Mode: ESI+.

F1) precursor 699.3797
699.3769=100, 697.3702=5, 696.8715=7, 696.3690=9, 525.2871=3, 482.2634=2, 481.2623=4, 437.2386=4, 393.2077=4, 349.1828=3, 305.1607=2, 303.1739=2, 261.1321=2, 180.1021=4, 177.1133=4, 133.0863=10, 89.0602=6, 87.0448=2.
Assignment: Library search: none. No formula scored well. Small ions: 89.0602 C4H9O2+, 87.0448 C4H7O2+. Retention time: 4.0 min.

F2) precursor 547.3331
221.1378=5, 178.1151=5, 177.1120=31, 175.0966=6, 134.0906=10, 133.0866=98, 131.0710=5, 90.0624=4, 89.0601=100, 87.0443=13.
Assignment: [M+H]+ of C24H50O13; best candidate, uncertain: dodecaethylene glycol, OCCOCCOCCOCCOCCOCCOCCOCCOCCOCCOCCOCCO. Class: Organooxygen compounds. Retention time: 3.3 min.
Peak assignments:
  87.0443 C4H7O2+
  89.0601 C4H9O2+
  131.0710 C6H11O3+
  133.0866 C6H13O3+
  175.0966 C8H15O4+
  177.1120 C8H17O4+
Structure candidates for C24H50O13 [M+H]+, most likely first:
  dodecaethylene glycol, OCCOCCOCCOCCOCCOCCOCCOCCOCCOCCOCCOCCO, p=0.68
  something else, p=0.32

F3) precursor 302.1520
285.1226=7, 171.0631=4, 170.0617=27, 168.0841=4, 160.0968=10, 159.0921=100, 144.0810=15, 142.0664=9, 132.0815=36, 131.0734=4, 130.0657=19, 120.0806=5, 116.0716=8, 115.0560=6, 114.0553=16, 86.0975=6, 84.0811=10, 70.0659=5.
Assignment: Likely trp-pro, NC(Cc1c[nH]c2ccccc12)C(=O)N1CCCC1C(=O)O or a close isomer (C16H19N3O3, [M+H]+). Retention time: 2.7 min.
Peak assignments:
  70.0659 C4H8N+
  84.0811 C5H10N+
  86.0975 C5H12N+
  114.0553 C5H8NO2+
  116.0716 C5H10NO2+
  120.0806 C8H10N+
  130.0657 C9H8N+
  132.0815 C9H10N+
  142.0664 C10H8N+
  144.0810 C10H10N+
  159.0921 C10H11N2+
Structure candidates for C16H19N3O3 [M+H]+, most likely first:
  trp-pro, NC(Cc1c[nH]c2ccccc12)C(=O)N1CCCC1C(=O)O, p=0.83
  something else, p=0.17

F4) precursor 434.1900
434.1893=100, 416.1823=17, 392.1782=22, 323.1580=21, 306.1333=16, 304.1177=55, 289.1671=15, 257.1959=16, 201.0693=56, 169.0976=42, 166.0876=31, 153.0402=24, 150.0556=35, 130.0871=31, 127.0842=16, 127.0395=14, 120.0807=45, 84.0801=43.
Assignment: Ion C17H32N5O4S2+, likely [M+H]+ of C17H31N5O4S2; structure open. This scan alone may not settle the call. Retention time: 0.5 min.
Peak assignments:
  84.0801 C5H10N+
  120.0807 C8H10N+
  127.0395 C6H7O3+
  130.0871 C6H12NO2+
  150.0556 C8H8NO2+
  153.0402 C5H13OS2+
  166.0876 C9H12NO2+
  169.0976 C8H13N2O2+
  201.0693 C8H13N2O2S+
  323.1580 C12H27N4O2S2+
  392.1782 C15H30N5O3S2+
  416.1823 C17H30N5O3S2+
  434.1893 C17H32N5O4S2+ precursor

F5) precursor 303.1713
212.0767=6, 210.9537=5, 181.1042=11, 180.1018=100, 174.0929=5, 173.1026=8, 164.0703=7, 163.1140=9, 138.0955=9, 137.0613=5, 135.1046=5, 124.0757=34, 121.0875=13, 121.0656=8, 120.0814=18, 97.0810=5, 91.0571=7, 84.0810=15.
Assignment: Tentative composition C17H23N2O3+. Retention time: 3.5 min.
Peak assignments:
  84.0810 C5H10N+
  120.0814 C8H10N+
  121.0656 C8H9O+
  124.0757 C7H10NO+
  164.0703 C9H10NO2+
  174.0929 C11H12NO+
  180.1018 C10H14NO2+

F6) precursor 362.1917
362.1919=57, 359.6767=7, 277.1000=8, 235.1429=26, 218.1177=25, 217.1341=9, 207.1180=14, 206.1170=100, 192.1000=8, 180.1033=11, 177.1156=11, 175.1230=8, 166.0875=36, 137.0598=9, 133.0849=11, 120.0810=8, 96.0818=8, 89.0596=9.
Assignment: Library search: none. No formula scored well. Small ions: 166.0875 C9H12NO2+, 120.0810 C8H10N+, 96.0818 C6H10N+, 89.0596 C4H9O2+. Retention time: 3.5 min.

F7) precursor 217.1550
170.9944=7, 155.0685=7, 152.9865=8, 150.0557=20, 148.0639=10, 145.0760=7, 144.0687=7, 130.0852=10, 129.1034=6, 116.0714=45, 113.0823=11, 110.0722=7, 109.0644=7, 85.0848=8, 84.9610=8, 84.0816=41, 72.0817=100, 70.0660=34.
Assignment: Ion C10H21N2O3+, likely [M+H]+ of C10H20N2O3; structure open. This scan alone may not settle the call. Retention time: 0.4 min.
Peak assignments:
  70.0660 C4H8N+
  72.0817 C4H10N+
  84.0816 C5H10N+
  109.0644 C7H9O+
  116.0714 C5H10NO2+
  129.1034 C6H13N2O+

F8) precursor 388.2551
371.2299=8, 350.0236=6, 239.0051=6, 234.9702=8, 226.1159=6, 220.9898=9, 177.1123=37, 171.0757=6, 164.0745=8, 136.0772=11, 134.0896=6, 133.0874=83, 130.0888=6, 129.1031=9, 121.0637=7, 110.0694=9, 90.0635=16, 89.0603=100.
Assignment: [M+NH4]+ of C16H34O9, probably Octaethylene glycol, OCCOCCOCCOCCOCCOCCOCCOCCO. Class: Organooxygen compounds. Retention time: 2.8 min.
Peak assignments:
  89.0603 C4H9O2+ (piece *CCOCCO)
  133.0874 C6H13O3+ (piece *CCOCCOCCO)
  177.1123 C8H17O4+ (piece *CCOCCOCCOCCO)
  371.2299 C16H35O9+
Structure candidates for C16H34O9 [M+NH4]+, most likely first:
  Octaethylene glycol, OCCOCCOCCOCCOCCOCCOCCOCCO, p=0.86
  something else, p=0.14

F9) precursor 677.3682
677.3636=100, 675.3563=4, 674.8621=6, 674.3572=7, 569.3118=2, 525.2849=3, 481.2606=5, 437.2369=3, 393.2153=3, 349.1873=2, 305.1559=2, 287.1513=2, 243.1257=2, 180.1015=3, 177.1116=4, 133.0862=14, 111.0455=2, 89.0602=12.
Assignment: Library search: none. No formula scored well. Small ions: 89.0602 C4H9O2+. Retention time: 3.9 min.

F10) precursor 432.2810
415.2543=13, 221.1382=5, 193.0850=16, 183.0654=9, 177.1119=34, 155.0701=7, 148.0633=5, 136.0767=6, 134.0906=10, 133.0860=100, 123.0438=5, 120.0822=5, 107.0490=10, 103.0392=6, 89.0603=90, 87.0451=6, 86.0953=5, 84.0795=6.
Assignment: [M+NH4]+ of C18H38O10, probably Nonaethylene glycol, OCCOCCOCCOCCOCCOCCOCCOCCOCCO. Retention time: 3.0 min.
Peak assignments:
  87.0451 C4H7O2+
  89.0603 C4H9O2+ (piece *CCOCCO)
  103.0392 C4H7O3+
  107.0490 C7H7O+
  123.0438 C7H7O2+
  133.0860 C6H13O3+ (piece *CCOCCOCCO)
  155.0701 C8H11O3+
  177.1119 C8H17O4+ (piece *CCOCCOCCOCCO)
  183.0654 C9H11O4+
  221.1382 C10H21O5+ (piece *CCOCCOCCOCCOCCO)
  415.2543 C18H39O10+
Structure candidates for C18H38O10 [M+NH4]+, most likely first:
  Nonaethylene glycol, OCCOCCOCCOCCOCCOCCOCCOCCOCCO, p=0.83
  something else, p=0.17

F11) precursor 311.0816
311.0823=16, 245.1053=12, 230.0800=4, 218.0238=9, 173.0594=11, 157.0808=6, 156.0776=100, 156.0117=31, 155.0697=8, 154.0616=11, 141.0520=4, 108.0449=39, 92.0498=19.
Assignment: [M+H]+ of C12H14N4O4S, probably Sulfadimethoxine, COc1cc(NS(=O)(=O)c2ccc(N)cc2)nc(OC)n1. Class: Benzene and substituted derivatives. Retention time: 3.8 min.
Peak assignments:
  92.0498 C6H6N+ (piece *c1ccc(N)cc1)
  108.0449 C6H6NO+
  154.0616 C6H8N3O2+ (piece *Nc1cc(OC)nc(OC)n1)
  156.0117 C6H6NO2S+ (piece *S(=O)(=O)c1ccc(N)cc1)
  156.0776 C6H10N3O2+ (piece *Nc1cc(OC)nc(OC)n1)
  218.0238 C6H8N3O4S+ (piece *S(=O)(=O)Nc1cc(OC)nc(OC)n1)
  245.1053 C12H13N4O2+
  311.0823 C12H15N4O4S+ precursor
Structure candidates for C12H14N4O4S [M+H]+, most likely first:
  Sulfadimethoxine, COc1cc(NS(=O)(=O)c2ccc(N)cc2)nc(OC)n1, p=0.79
  sulphamoprine, COc1cc(OC)nc(NS(=O)(=O)c2ccc(N)cc2)n1, p=0.09
  Sulfadoxine, COc1ncnc(NS(=O)(=O)c2ccc(N)cc2)c1OC, p=0.05
  something else, p=0.07

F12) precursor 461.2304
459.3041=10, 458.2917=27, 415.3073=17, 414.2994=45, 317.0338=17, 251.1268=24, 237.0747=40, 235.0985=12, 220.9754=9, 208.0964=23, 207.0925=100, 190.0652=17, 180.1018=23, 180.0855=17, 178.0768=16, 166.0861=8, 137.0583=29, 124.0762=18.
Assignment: Ion C25H29N6O3+, likely [M+H]+ of C25H28N6O3; structure open. Retention time: 3.9 min.
Peak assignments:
  124.0762 C7H10NO+
  166.0861 C9H12NO2+
  180.1018 C10H14NO2+
  190.0652 C14H8N+
  207.0925 C14H11N2+
  235.0985 C14H11N4+
  237.0747 C8H9N6O3+
  251.1268 C10H15N6O2+
Structure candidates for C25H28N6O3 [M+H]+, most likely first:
  CCCc1nc(C(C)(C)O)c(C(=O)OC)n1Cc1ccc(-c2ccccc2-c2nn[nH]n2)cc1, p=0.18
  CCCc1nc(CC(C)(C)O)c(C(=O)O)n1Cc1ccc(-c2ccccc2-c2nn[nH]n2)cc1, p=0.07
  CCCc1nc(C(C)O)c(C(=O)OCC)n1Cc1ccc(-c2ccccc2-c2nn[nH]n2)cc1, p=0.05
  something else, p=0.70

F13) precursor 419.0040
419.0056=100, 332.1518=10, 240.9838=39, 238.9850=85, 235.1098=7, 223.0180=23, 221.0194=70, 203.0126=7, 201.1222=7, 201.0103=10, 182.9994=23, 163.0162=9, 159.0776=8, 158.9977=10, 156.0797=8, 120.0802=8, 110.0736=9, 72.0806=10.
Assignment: Likely Sucralose, OCC1OC(OC2(CCl)OC(CCl)C(O)C2O)C(O)C(O)C1Cl or a close isomer (C12H19Cl3O8, [M+Na]+). Class: Organooxygen compounds. Retention time: 2.5 min.
Peak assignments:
  201.0103 C12H6ClO+
  221.0194 C6H11ClNaO5+
  238.9850 C6H10Cl2NaO4+
  240.9838 C11H7Cl2O2+
  419.0056 C12H19Cl3NaO8+ precursor
Structure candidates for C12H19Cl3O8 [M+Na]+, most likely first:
  Sucralose, OCC1OC(OC2(CCl)OC(CCl)C(O)C2O)C(O)C(O)C1Cl, p=0.28
  OC1C(CCl)OC(OC2(CCl)OC(CCl)C(O)C2O)C(O)C1O, p=0.25
  OCC1OC(CCl)(OC2OC(CCl)C(Cl)C(O)C2O)C(O)C1O, p=0.14
  OCC1(OC2OC(CCl)C(Cl)C(O)C2O)OC(CCl)C(O)C1O, p=0.13
  OCC1OC(OC2(CCl)OC(CO)C(Cl)C2O)C(O)C(O)C1Cl, p=0.10
  something else, p=0.10

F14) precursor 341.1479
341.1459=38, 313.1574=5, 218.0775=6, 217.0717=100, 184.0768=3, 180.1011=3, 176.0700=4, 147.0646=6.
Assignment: Tentative composition C17H22N2NaO4+. This scan alone may not settle the call. Retention time: 3.9 min.
Peak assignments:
  217.0717 C10H12NNaO3+•
  341.1459 C17H22N2NaO4+ precursor

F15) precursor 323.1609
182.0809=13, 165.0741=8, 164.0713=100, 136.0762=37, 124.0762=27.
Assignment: Tentative composition C16H23N2O5+. Retention time: 3.1 min.
Peak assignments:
  124.0762 C7H10NO+
  136.0762 C8H10NO+
  164.0713 C9H10NO2+
  182.0809 C9H12NO3+

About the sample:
Organism or sample type: Homo sapiens
Instrument: maXis
Preparation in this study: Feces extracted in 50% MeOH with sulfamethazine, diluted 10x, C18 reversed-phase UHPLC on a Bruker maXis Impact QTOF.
Run details: treatment: no buffer; material: feces; extract: 50% methanol; clinical group: HIV infection with opioid and methamphetamine addiction; method: C18 RP-UHPLC, Bruker maXis Impact
Title: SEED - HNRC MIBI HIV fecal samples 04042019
Tags: CMI, SEED, HIV, fecal, Human
Accession: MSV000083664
